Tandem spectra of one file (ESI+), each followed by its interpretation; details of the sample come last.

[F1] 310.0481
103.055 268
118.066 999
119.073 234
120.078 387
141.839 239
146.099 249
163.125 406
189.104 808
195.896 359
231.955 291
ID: Unknown. Retention 3.4 min.

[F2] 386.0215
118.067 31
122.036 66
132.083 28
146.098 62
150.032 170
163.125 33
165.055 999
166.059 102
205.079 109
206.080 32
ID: No annotation. Retention 3.6 min.

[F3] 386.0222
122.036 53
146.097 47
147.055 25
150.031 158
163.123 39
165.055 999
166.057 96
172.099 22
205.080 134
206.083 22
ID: Unknown. Retention 3.7 min.

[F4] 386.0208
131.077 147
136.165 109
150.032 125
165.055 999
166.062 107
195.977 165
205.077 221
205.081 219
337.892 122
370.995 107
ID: Candidate ion formulas, none certain: C14H13ClN3O6S+, score 0.10. Retention 4.0 min.

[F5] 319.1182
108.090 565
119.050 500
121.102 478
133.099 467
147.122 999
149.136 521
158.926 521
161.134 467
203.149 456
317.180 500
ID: Unknown. Retention 4.6 min.

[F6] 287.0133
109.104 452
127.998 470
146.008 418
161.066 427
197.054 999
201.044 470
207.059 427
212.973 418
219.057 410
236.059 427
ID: Neutral losses: SO3 to 207.059. Retention 4.8 min.

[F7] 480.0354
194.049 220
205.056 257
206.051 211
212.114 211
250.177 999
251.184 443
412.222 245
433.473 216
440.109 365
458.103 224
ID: The ion is C21H20BrN3NaO2S+. A better scan would help confirm this. Retention 4.8 min.

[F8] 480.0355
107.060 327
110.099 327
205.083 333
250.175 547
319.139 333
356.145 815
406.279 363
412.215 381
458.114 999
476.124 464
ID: The ion is C21H20BrN3NaO2S+. A better scan would help confirm this. Retention 4.8 min.

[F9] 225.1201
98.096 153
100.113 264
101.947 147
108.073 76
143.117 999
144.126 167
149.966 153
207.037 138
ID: No confident match or formula. Retention 4.9 min.

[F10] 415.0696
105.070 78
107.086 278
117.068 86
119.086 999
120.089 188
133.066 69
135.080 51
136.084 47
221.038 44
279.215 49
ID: Candidate ion formulas, none certain: C18H15N4O6S+, score 0.11. Retention 5.3 min.

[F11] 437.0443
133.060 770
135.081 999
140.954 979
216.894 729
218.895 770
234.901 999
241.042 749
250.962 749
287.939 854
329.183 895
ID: Candidate ion formulas, none certain: C17H23BrKN2O4+, score 0.90. The first would be C17H23BrN2O4 as [M+K]+. If C17H23BrKN2O4+: peaks explained: 250.962 C8H9BrKN2+, 234.901 C4H5BrKO4+, 140.954 C2H6BrO2+, 135.081 C9H11O+, 133.060 C4H9N2O3+. Retention 5.6 min.

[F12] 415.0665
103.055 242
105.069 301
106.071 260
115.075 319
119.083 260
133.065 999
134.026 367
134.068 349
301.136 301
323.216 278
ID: Ion formula probably C23H21Cl2OS+. A better scan would help confirm this. Some main peaks are unassigned, so the spectrum may be mixed. Retention 5.7 min.

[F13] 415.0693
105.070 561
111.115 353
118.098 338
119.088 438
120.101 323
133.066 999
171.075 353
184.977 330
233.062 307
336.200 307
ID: Ion formula probably C23H21Cl2OS+. A better scan would help confirm this. Some main peaks are unassigned, so the spectrum may be mixed. Retention 5.8 min.

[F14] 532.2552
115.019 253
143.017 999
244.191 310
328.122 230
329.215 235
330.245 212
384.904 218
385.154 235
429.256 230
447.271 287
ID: Candidate ion formulas, none certain: C25H42NO9S+, score 0.11. Retention 6.8 min.

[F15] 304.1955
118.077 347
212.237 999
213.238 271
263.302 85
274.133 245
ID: Candidate ion formulas, none certain: C15H30NO3S+, score 0.14. Retention 7.8 min.

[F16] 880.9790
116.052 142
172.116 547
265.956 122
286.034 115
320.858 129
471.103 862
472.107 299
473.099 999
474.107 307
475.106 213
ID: Not annotated. Retention 7.8 min.

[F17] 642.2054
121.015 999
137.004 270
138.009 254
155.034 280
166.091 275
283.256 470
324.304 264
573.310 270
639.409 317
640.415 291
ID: Ion formula probably C28H36NO16+. A better scan would help confirm this. Retention 7.9 min.

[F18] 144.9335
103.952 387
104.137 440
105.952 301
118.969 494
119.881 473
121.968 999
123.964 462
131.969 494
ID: Likely inorganic or metal-containing ion. A better scan would help confirm this. Confidence 0.74. Retention 7.9 min.

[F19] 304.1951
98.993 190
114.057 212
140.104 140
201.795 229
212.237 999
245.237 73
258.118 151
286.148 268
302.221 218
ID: Candidate ion formulas, none certain: C15H30NO3S+, score 0.08. Retention 8.1 min.

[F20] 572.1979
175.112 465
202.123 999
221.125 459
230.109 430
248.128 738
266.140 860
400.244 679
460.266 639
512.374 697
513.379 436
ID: Ion formula probably C25H34NO14+. A better scan would help confirm this. Retention 8.1 min.

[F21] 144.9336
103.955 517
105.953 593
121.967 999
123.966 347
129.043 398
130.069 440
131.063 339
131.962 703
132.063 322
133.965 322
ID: Likely inorganic or metal-containing ion. Confidence 0.80. Retention 8.2 min.

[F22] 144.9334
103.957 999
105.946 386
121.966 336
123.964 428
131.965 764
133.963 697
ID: Likely inorganic or metal-containing ion. Confidence 0.80. Retention 8.2 min.

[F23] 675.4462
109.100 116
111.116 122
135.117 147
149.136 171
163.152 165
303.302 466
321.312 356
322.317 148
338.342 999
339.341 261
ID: Unassigned. Retention 8.3 min.

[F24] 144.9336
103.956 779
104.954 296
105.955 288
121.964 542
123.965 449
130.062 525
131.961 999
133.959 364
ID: Likely inorganic or metal-containing ion. Confidence 0.80. Retention 8.5 min.

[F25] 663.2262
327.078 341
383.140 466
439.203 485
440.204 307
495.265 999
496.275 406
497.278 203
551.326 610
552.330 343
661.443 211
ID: No confident match or formula. Retention 8.5 min.

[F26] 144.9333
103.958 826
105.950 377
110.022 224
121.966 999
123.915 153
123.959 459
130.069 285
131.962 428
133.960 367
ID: Likely inorganic or metal-containing ion. Confidence 0.80. Retention 8.5 min.

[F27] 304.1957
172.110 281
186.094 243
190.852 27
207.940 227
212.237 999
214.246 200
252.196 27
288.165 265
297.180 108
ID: Candidate ion formulas, none certain: C15H30NO3S+, score 0.24. Retention 8.7 min.

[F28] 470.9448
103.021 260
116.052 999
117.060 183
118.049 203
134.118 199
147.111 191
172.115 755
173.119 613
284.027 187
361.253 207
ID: No annotation. Retention 8.7 min.

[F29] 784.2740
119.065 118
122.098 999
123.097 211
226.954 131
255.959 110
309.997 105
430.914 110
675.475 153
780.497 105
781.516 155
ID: Unknown. Retention 8.7 min.

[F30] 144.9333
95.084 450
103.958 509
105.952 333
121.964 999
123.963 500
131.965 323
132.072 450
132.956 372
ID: Likely inorganic or metal-containing ion. Confidence 0.80. Retention 8.8 min.

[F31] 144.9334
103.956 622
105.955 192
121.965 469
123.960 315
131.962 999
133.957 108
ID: Likely inorganic or metal-containing ion. Confidence 0.80. Retention 8.8 min.

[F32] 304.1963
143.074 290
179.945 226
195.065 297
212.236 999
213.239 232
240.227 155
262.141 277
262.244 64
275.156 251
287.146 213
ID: Candidate ion formulas, none certain: C15H30NO3S+, score 0.09. Retention 9.0 min.

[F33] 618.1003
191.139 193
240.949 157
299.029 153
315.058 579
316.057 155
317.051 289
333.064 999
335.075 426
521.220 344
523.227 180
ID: Ion formula probably C29H27Cl3N3O6+. A better scan would help confirm this. Confidence 0.69. Retention 9.0 min.
Peak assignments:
- 191.139 = C8H19N2O3+
Ranked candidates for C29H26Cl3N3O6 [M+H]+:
- CC(C)(O)c1onc(-c2c(Cl)cccc2Cl)c1COc1ccc(C2(O)CCN(c3ccc(C(=O)O)cn3)C2)c(Cl)c1 (13%)
- CC(C)(O)c1onc(-c2cccc(Cl)c2Cl)c1COc1ccc(C2(O)CCN(c3ccc(C(=O)O)cn3)C2)c(Cl)c1 (11%)
- other (76%)

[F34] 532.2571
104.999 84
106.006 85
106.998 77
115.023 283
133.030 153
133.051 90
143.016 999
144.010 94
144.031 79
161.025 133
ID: Candidate ion formulas, none certain: C25H42NO9S+, score 0.25. Retention 9.1 min.

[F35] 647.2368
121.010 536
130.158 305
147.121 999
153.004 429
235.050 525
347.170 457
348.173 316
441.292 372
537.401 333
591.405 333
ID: No annotation. Retention 9.2 min.

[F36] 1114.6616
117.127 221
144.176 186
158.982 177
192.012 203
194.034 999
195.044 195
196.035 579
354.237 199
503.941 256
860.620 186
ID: No annotation. Retention 9.8 min.

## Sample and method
MS platform: maXis
Run details: material: natural product library compound MLS000517276; run type: standard; method: Bruker maXis qTOF, positive ESI, C18 reversed phase LC-MS/MS
Dataset: NIH Natural Products Library
